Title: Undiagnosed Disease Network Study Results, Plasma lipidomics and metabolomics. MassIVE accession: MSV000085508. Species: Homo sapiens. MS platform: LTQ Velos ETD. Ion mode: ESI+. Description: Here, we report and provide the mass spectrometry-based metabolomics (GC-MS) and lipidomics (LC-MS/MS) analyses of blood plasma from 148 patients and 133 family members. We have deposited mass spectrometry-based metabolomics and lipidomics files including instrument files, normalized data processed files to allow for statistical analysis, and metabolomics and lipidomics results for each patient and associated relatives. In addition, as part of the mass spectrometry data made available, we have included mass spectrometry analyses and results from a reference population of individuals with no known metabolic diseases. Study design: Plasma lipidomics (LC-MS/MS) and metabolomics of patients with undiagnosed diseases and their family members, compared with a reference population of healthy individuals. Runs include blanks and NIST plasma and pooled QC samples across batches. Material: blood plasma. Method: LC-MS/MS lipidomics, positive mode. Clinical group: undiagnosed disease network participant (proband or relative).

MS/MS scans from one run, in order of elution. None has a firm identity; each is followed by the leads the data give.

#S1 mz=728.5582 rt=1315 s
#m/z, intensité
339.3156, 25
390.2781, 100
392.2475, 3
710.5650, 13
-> Probably PE 36:1, C41H80NO8P, as [M+H-H2O]+. This scan alone may not settle the call.

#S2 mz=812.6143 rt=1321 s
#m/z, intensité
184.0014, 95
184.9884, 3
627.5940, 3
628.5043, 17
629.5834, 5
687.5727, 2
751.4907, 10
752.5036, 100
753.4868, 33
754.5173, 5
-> Ion formula probably C46H87NO8P+. Much of the strong signal is not assigned to this ion.

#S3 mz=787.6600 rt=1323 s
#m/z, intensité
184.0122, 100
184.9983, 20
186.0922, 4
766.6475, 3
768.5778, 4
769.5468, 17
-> Ion formula probably C45H90N2O6P+. What was isolated is the M+2 isotope of that ion.

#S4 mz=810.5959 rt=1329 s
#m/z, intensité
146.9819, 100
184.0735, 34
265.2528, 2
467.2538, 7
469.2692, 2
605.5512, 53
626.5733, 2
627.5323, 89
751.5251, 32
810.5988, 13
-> Ion formula probably C44H86NNaO8P+. This scan alone may not settle the call.
Peaks: 146.9819 C2H5NaO4P+ | 467.2538 C23H41NaO6P+ | 605.5512 C39H73O4+ | 627.5323 C39H72NaO4+ loss of C5H14NO4P | 751.5251 C41H77NaO8P+ loss of C3H9N | 810.5988 C44H86NNaO8P+ (precursor)

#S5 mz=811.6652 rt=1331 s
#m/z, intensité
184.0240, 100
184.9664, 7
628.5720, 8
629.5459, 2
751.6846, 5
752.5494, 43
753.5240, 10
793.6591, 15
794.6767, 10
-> Ion formula probably C47H92N2O6P+. This scan alone may not settle the call.

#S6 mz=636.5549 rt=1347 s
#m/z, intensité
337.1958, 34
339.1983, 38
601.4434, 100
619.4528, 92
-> Composition C39H74NO5+; not identified further. This scan alone may not settle the call. Much of the strong signal is not assigned to this ion.

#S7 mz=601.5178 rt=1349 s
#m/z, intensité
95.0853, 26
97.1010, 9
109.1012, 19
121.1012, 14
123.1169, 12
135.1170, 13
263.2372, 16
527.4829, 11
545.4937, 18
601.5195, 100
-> Ion formula probably C39H69O4+.
Peaks: 95.0853 C7H11+ | 97.1010 C7H13+ | 109.1012 C8H13+ | 121.1012 C9H13+ | 123.1169 C9H15+ | 135.1170 C10H15+ | 263.2372 C18H31O+ | 527.4829 C36H63O2+ loss of C3H6O2 | 545.4937 C36H65O3+ loss of C3H4O | 601.5195 C39H69O4+ (precursor)

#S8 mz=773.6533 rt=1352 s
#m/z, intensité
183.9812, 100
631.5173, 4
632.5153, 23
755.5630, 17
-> Ion formula probably C44H90N2O6P+. This scan alone may not settle the call.

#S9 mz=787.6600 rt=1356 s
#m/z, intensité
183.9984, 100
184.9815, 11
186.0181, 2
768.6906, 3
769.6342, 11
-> Ion formula probably C45H90N2O6P+. What was isolated is the M+2 isotope of that ion.

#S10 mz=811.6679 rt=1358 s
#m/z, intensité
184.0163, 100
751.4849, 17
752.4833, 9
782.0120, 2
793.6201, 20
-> Tentatively the lipid SM 42:3;O2 (C47H91N2O6P, [M+H]+). This scan alone may not settle the call.
Peaks: 184.0163 C7H7NO3P+

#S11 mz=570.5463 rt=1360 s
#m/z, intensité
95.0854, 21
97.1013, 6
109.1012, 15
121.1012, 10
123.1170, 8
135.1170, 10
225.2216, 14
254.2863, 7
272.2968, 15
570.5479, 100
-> By mass alone: 135.1170 C10H15+, 123.1170 C9H15+, 121.1012 C9H13+, 109.1012 C8H13+, 97.1013 C7H13+, 95.0854 C7H11+. Formula: undetermined. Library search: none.

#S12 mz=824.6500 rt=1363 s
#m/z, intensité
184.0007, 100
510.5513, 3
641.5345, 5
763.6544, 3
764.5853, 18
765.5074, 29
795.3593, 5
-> C48H91NO7P+; most likely C48H90NO7P as [M+H]+. No structure assigned. This scan alone may not settle the call.
Peaks: 184.0007 C3H7NO6P+

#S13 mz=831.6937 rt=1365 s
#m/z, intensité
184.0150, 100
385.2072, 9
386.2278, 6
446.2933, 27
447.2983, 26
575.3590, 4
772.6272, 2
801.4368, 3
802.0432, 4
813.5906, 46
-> C47H96N2O7P+; most likely C47H95N2O7P as [M+H]+. No structure assigned. This scan alone may not settle the call.
Peaks: 184.0150 C7H7NO3P+ | 447.2983 C22H44N2O5P+

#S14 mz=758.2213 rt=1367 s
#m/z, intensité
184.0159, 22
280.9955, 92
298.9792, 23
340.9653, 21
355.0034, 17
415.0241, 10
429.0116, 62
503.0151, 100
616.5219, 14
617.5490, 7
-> Reads as siloxane background ion. This scan alone may not settle the call.

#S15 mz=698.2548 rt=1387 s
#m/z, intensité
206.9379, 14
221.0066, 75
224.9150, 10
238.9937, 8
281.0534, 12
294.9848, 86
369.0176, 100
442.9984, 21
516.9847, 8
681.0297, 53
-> Reads as siloxane background ion. This scan alone may not settle the call.

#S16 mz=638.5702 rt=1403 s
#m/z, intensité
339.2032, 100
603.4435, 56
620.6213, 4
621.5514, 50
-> Ion formula probably C39H76NO5+.

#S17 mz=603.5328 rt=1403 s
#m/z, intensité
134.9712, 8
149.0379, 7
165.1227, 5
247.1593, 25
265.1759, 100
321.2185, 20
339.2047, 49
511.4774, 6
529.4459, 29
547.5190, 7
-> Composition C39H71O4+; not identified further. This scan alone may not settle the call. Much of the strong signal is not assigned to this ion.

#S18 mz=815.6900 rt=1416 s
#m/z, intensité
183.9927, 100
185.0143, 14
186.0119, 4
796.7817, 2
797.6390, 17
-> Tentatively the lipid SM 42:2;O2 (C47H93N2O6P, [M+H]+). What was isolated is the M+2 isotope of that ion.

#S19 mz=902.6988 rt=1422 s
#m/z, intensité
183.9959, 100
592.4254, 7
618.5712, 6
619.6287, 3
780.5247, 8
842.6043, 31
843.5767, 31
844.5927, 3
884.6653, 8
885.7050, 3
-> Ion formula probably C54H97NO7P+. This scan alone may not settle the call.

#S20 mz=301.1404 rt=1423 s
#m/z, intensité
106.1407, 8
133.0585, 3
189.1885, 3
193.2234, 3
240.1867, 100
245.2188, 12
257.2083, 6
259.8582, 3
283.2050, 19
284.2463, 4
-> Composition C16H22NaO4+; not identified further. This ion alone may not settle the call. Much of the strong signal is not assigned to this ion.

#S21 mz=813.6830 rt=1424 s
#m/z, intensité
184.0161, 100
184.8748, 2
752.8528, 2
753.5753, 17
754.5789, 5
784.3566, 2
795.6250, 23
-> Ion formula probably C47H94N2O6P+. This scan alone may not settle the call.
Peaks: 184.0161 C7H7NO3P+

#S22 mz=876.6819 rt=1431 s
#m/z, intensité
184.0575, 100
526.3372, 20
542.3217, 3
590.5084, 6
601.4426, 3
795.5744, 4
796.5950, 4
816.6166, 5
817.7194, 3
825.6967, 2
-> Ion formula probably C52H95NO7P+. This scan alone may not settle the call.

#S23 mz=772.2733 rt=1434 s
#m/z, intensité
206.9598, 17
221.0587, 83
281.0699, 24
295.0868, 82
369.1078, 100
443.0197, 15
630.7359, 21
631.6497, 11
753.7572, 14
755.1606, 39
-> Reads as siloxane background ion. This scan alone may not settle the call.

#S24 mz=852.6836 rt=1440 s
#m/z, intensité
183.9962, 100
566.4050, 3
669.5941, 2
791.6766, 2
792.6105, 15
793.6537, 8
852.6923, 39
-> Ion formula probably C50H95NO7P+. This scan alone may not settle the call.

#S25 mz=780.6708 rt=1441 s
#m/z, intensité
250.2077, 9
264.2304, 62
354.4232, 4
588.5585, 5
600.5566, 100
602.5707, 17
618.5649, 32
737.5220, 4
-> C47H90NO7+; most likely C47H91NO8 as [M+H-H2O]+. No structure assigned. Class: Sphingolipids. This scan alone may not settle the call.
Peaks: 588.5585 C35H74NO5+ loss of C12H16O2 | 600.5566 C36H74NO5+ loss of C11H16O2 | 602.5707 C36H76NO5+ loss of C11H14O2 | 618.5649 C36H76NO6+ loss of C11H14O

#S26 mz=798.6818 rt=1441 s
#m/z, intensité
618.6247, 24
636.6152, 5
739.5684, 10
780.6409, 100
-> Composition C47H92NO8+; not identified further. This scan alone may not settle the call.

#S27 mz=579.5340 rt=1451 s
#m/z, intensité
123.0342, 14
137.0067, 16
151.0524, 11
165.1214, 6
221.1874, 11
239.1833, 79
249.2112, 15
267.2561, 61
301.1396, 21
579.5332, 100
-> Composition C37H71O4+; not identified further. This scan alone may not settle the call. Much of the strong signal is not assigned to this ion.

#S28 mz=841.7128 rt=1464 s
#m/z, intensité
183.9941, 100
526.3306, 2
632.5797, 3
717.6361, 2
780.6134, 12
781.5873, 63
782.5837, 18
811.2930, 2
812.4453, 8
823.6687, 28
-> Ion formula probably C49H98N2O6P+. This scan alone may not settle the call. Much of the strong signal is not assigned to this ion.

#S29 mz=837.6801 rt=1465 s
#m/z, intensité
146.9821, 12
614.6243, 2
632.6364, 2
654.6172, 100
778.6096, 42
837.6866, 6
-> Probably SM 42:1;O2, C47H95N2O6P, as [M+Na]+.
Peaks: 146.9821 C2H5NaO4P+ | 778.6096 C44H86NNaO6P+ loss of C3H9N | 837.6866 C47H95N2NaO6P+ (precursor)

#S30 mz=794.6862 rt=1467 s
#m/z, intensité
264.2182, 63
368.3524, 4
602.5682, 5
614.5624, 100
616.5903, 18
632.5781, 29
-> C48H92NO7+; most likely C48H93NO8 as [M+H-H2O]+. No structure assigned. Class: Sphingolipids. This scan alone may not settle the call.
Peaks: 614.5624 C41H74O3+• | 616.5903 C37H78NO5+ loss of C11H14O2

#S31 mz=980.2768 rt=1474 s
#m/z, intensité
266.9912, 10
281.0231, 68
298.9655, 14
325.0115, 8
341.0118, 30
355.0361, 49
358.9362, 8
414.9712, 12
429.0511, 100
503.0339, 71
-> Reads as siloxane background ion. This scan alone may not settle the call.

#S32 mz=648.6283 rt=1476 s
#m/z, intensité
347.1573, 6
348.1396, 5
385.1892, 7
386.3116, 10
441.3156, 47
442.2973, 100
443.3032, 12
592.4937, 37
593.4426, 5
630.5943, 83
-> Ion formula probably C42H82NO3+. This scan alone may not settle the call.

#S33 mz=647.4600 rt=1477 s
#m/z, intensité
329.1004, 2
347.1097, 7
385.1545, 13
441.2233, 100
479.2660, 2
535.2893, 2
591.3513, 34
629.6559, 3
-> Composition C42H64O3P+; not identified further. This scan alone may not settle the call. Much of the strong signal is not assigned to this ion.

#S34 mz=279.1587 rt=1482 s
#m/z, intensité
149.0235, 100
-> C16H23O4+; most likely C16H22O4 as [M+H]+. No structure assigned. Class: Benzene and substituted derivatives.
Possible structures for C16H22O4 [M+H]+ (probability): Dibutyl phthalate, CCCCOC(=O)c1ccccc1C(=O)OCCCC, p=0.27 | Diisobutyl phthalate, CC(C)COC(=O)c1ccccc1C(=O)OCC(C)C, p=0.05 | Octyl hydrogen phthalate, CCCCCCCCOC(=O)c1ccccc1C(=O)O, p=0.05 | something else, p=0.63
Peaks: 149.0235 C8H5O3+ loss of C8H18O
